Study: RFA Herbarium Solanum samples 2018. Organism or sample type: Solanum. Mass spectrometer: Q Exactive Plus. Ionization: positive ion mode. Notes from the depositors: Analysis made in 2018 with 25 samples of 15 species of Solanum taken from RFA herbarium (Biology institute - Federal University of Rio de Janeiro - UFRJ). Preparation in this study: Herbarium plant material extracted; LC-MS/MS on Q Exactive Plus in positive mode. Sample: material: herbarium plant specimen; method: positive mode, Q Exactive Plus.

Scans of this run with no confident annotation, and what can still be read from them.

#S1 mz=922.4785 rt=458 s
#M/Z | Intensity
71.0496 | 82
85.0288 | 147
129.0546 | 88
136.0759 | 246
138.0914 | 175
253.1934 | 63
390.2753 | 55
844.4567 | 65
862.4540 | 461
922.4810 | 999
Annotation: Tentative composition C45H73NNaO17+. This ion alone may not settle the call. (p = 0.62).
Assigned peaks: 71.0496 C4H7O+; 85.0288 C4H5O2+; 129.0546 C6H9O3+; 136.0759 C8H10NO+; 138.0914 C8H12NO+; 844.4567 C44H69NaO14+•; 862.4540 C43H69NNaO15+; 922.4810 C45H73NNaO17+ (precursor)

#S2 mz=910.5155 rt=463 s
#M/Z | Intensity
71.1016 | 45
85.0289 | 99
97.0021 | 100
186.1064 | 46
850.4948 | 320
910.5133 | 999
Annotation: Mass differences fit C2H4O2 to 850.4948. Low-mass fragments fit 85.0289 C4H5O2+.

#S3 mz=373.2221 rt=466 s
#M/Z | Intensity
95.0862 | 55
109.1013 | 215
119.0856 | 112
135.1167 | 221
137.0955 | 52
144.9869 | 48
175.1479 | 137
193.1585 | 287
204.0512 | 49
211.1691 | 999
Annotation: [M+H]+ of C19H32O7; a weak lead is CC1=C(CCC(C)OC2OC(CO)C(O)C(O)C2O)C(C)(C)CC(=O)C1 or something close to it. Class: Fatty Acyls. (p = 0.55).
Assigned peaks: 95.0862 C7H11+; 109.1013 C8H13+; 119.0856 C9H11+; 135.1167 C10H15+; 137.0955 C9H13O+; 175.1479 C13H19+; 193.1585 C13H21O+; 211.1691 C13H23O2+
Chance of each structure for C19H32O7 [M+H]+: CC1=C(CCC(C)OC2OC(CO)C(O)C(O)C2O)C(C)(C)CC(=O)C1 55%; something else 45%
